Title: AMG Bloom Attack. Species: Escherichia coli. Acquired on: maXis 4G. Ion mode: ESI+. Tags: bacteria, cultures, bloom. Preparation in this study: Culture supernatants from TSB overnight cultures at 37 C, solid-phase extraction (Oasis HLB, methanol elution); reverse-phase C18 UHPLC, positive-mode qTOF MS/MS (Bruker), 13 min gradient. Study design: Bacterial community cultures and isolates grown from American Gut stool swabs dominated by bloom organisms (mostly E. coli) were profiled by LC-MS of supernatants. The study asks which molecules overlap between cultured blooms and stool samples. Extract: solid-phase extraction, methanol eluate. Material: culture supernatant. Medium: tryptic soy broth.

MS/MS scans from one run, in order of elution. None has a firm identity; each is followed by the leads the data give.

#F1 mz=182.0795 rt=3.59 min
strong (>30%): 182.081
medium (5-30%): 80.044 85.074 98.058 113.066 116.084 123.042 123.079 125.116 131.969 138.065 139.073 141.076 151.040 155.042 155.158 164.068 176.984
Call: Tentative composition C9H12NO3+. This scan alone may not settle the call.

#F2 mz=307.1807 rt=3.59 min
strong (>30%): 190.123 [C12H16NO+]
medium (5-30%): 118.992 119.082 130.084 133.077 139.014 141.013 144.078 147.064 151.048 172.075 [C11H10NO+] 191.109 213.831 227.081 263.141 [C19H19O+ loss of CH4N2] 264.115 302.216 305.194
Call: Tentative composition C20H23N2O+. (p = 0.60)

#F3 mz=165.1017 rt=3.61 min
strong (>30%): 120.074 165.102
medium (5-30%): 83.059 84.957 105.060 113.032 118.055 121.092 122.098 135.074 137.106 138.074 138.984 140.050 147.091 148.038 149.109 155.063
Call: Tentative composition C9H13N2O+. This scan alone may not settle the call.

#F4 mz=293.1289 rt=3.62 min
strong (>30%): 120.044 [C7H6NO+] 131.071 144.081 [C10H10N+] 146.096 [C10H12N+] 148.039 [C8H6NO2+] 195.111 247.119 [C17H15N2+ loss of CH2O2] 265.133 [C17H17N2O+ loss of CO] 275.118 [C18H15N2O+ loss of H2O]
medium (5-30%): 95.086 [C7H11+] 121.022 149.043 160.101 169.056 209.071 [C13H9N2O+ loss of C5H8O] 233.130 275.145 276.124
Call: Ion C18H17N2O2+, likely [M+H]+ of C18H16N2O2; structure open. (p = 0.84)

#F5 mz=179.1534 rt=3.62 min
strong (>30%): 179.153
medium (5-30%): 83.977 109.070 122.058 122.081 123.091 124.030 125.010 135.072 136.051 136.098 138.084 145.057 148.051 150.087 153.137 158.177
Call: Ion formula C11H19N2+; adduct and structure open. This scan alone may not settle the call.

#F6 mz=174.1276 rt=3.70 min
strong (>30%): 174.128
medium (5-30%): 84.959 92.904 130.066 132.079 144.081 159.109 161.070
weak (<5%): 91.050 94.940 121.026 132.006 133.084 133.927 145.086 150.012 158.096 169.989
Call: Ion C12H16N+, likely [M+H]+ of C12H15N; structure open.

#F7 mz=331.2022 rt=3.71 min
strong (>30%): 98.983 144.080 [C10H10N+] 146.061 [C9H8NO+] 159.092 [C10H11N2+] 188.069 [C11H10NO2+] 205.095 [C11H13N2O2+]
medium (5-30%): 115.045 116.993 130.069 149.059 [C9H9O2+] 158.101 160.075 [C10H10NO+] 176.994 206.100 220.143 285.192 [C18H25N2O+ loss of CH2O2] 295.121 307.033
Call: Likely Trp-C8:0, CCCCCCCC(=O)NC(Cc1c[nH]c2ccccc12)C(=O)O or a close isomer (C19H26N2O3, [M+H]+). Likely class: Carboxylic acids and derivatives. (p = 0.75).
Candidates for C19H26N2O3 [M+H]+, with the chance of each: Trp-C8:0, CCCCCCCC(=O)NC(Cc1c[nH]c2ccccc12)C(=O)O 0.31; 3-(1H-indol-3-yl)-2-(2-propylpentanoylamino)propanoic acid, CCCC(CCC)C(=O)NC(Cc1c[nH]c2ccccc12)C(=O)O 0.04; CCC(CC(=O)NC(Cc1c[nH]c2ccccc12)C(=O)O)C(C)C 0.04; 2-(2-ethylhexanoylamino)-3-(1H-indol-3-yl)propanoic acid, CCCCC(CC)C(=O)NC(Cc1c[nH]c2ccccc12)C(=O)O (in silico) 0.04; something else 0.57

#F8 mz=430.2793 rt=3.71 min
strong (>30%): 138.053 [C7H8NO2+] 168.066 [C8H10NO3+] 186.075 [C8H12NO4+]
medium (5-30%): 86.096 [C5H12N+] 126.053 [C6H8NO2+] 144.071 147.070 147.980 166.052 171.093 216.138 [C14H18NO+] 236.125 [C13H18NO3+] 247.089 295.132 314.185 314.669 373.100 407.165
Call: Tentative composition C22H40NO7+. (p = 0.62)

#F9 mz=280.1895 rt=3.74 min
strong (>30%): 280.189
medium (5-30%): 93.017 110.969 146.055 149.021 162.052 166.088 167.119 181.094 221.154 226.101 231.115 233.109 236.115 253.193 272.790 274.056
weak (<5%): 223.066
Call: Ion formula C14H27NNaO3+; adduct and structure open. Another ion of the same compound would help confirm this.

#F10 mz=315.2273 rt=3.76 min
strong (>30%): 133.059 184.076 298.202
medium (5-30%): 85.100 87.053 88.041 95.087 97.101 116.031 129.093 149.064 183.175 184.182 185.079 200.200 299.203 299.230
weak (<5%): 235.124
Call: Small ions: 97.101 C7H13+, 95.087 C7H11+, 85.100 C6H13+.

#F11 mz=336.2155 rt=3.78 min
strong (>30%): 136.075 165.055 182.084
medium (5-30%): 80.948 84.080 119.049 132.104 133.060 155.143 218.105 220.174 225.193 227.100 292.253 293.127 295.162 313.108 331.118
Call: Ion formula C19H30NO4+; adduct and structure open.

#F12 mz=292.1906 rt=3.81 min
strong (>30%): 120.080 [C8H10N+] 166.086 [C9H12NO2+]
medium (5-30%): 121.084 167.089
weak (<5%): 127.113 [C8H15O+]
Call: Tentatively Phe-C8:0, CCCCCCCC(=O)NC(Cc1ccccc1)C(=O)O (C17H25NO3, [M+H]+). Likely class: Carboxylic acids and derivatives. (p = 0.54).
Candidates for C17H25NO3 [M+H]+, with the chance of each: Phe-C8:0, CCCCCCCC(=O)NC(Cc1ccccc1)C(=O)O 0.54; something else 0.46

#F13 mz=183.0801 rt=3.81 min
strong (>30%): 105.033 [C7H5O+ loss of C6H6] 183.080 [C13H11O+ (precursor)]
medium (5-30%): 80.047 98.982 141.959 155.116 164.070 165.099
weak (<5%): 77.034 87.054 96.080 115.964 127.115 135.035 141.032 160.094 167.031 168.067
Call: Tentatively Benzophenone, O=C(c1ccccc1)c1ccccc1 (C13H10O, [M+H]+). Likely class: Benzene and substituted derivatives. (p = 0.57).
Candidates for C13H10O [M+H]+, with the chance of each: Benzophenone, O=C(c1ccccc1)c1ccccc1 0.57; something else 0.43

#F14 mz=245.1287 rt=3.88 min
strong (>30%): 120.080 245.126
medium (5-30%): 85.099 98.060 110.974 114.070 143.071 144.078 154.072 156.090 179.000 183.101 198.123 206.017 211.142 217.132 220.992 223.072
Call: Ion C14H17N2O2+, likely [M+H]+ of C14H16N2O2; structure open.

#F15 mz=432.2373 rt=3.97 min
strong (>30%): 119.084 [C9H11+] 135.082
medium (5-30%): 111.041 129.055 [C6H9O3+] 184.883 187.095 [C9H15O4+] 189.005 195.996 197.006 [C8H5O6+] 239.093 270.994 281.139 288.170 302.153 [C21H20NO+] 304.166 360.215 [C21H30NO4+ loss of C3H4O2] 395.103 415.210 [C24H31O6+ loss of NH3]
Call: Ion formula C24H34NO6+; adduct and structure open. This scan alone may not settle the call. (p = 0.97)

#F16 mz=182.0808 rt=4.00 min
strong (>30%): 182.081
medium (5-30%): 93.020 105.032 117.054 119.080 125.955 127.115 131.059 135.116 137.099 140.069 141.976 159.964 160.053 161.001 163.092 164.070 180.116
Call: Tentative composition C9H12NO3+.

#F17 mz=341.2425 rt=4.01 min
strong (>30%): 87.053 [C3H7N2O+] 88.038 [C3H6NO2+] 133.059 [C4H9N2O3+] 324.220
medium (5-30%): 81.066 95.084 [C7H11+] 116.032 [C4H6NO3+] 130.066 [C9H8N+] 134.065 191.180 [C14H23+] 209.193 210.194 296.223 [C17H30NO3+ loss of CH3NO] 297.208 320.045 325.223 341.244 [C18H33N2O4+ (precursor)]
weak (<5%): 112.072
Call: Ion C18H33N2O4+, likely [M+H]+ of C18H32N2O4; structure open. (p = 0.88)

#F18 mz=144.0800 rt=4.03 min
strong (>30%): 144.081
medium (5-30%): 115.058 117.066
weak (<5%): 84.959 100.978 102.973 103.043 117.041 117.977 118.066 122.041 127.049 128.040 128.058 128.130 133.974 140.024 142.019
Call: Ion formula C10H10N+; adduct and structure open. This scan alone may not settle the call.

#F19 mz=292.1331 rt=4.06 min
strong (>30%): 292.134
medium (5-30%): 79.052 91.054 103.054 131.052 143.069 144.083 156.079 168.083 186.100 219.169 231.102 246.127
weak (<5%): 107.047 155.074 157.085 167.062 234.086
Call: Ion C19H18NO2+, likely [M+H]+ of C19H17NO2; structure open.

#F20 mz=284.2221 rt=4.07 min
strong (>30%): 86.096 [C5H12N+] 132.104 135.115 [C10H15+]
medium (5-30%): 82.940 85.058 97.062 107.084 [C8H11+] 116.070 [C5H10NO2+] 136.122 142.027 145.073 218.098 219.133 222.989 229.008 231.147 235.050 263.056
Call: Ion C16H30NO3+, likely [M+H]+ of C16H29NO3; structure open. (p = 0.85)

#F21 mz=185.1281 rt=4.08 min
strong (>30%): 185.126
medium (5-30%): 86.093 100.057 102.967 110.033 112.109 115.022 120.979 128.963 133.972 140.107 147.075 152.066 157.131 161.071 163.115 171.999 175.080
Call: Tentative composition C9H17N2O2+. This scan alone may not settle the call. Some main peaks are unassigned, so the spectrum may be mixed.

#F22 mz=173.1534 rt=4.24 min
strong (>30%): 89.059 103.074 [C5H11O2+ loss of C5H10] 173.152 [C10H21O2+ (precursor)]
medium (5-30%): 75.044 [C3H7O2+ loss of C7H14] 76.021 81.064 83.050 [C5H7O+ loss of C5H14O] 85.098 90.063 101.057 117.092 [C6H13O2+ loss of C4H8] 121.085 124.057 135.117 143.058 143.971 153.132 155.128
Call: Ion C10H21O2+, likely [M+H]+ of C10H20O2; structure open. This scan alone may not settle the call. (p = 0.86).
Candidates for C10H20O2 [M+H]+, with the chance of each: Methyl nonanoate, CCCCCCCCC(=O)OC 0.29; Capric acid, CCCCCCCCCC(=O)O 0.15; something else 0.56

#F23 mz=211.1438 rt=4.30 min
strong (>30%): 211.144 [C11H19N2O2+ (precursor)]
medium (5-30%): 86.095 [C5H12N+]
weak (<5%): 93.069 [C7H9+] 96.074 110.098 112.024 114.090 [C6H12NO+ loss of C5H7NO] 138.127 [C9H16N+ loss of C2H3NO2] 153.065 [C7H9N2O2+ loss of C4H10] 154.073 155.156 167.018 168.034 183.154 184.154 189.084 191.117 202.061
Call: Tentative composition C11H19N2O2+. (p = 0.87).
Candidates for C11H18N2O2 [M+H]+, with the chance of each: Cyclo(proline-leucine), CC(C)CC1NC(=O)C2CCCN2C1=O 0.20; CCCCC1NC(=O)C2CCCN2C1=O 0.11; something else 0.69

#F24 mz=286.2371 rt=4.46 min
strong (>30%): 86.095 [C5H12N+] 132.102 [C6H14NO2+]
medium (5-30%): 81.077 87.098 93.067 111.086 120.082 [C8H10N+] 155.142 [C10H19O+] 166.107 211.164
weak (<5%): 83.055 95.086 [C7H11+] 167.021 171.045 201.052 240.235 262.090 268.208
Call: Ion C16H32NO3+, likely [M+H]+ of C16H31NO3; structure open. This scan alone may not settle the call. (p = 0.85).
Candidates for C16H31NO3 [M+H]+, with the chance of each: Leu-C10:0, CCCCCCCCCC(=O)NC(CC(C)C)C(=O)O 0.17; 2-(decanoylamino)-3-methylpentanoic acid, CCCCCCCCCC(=O)NC(C(=O)O)C(C)CC (in silico) 0.03; something else 0.80

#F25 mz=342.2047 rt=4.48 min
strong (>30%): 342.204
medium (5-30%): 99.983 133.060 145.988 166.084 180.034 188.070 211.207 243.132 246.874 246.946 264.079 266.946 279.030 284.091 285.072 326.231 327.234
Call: Ion formula C19H29NNaO3+; adduct and structure open. Another ion of the same compound would help confirm this.
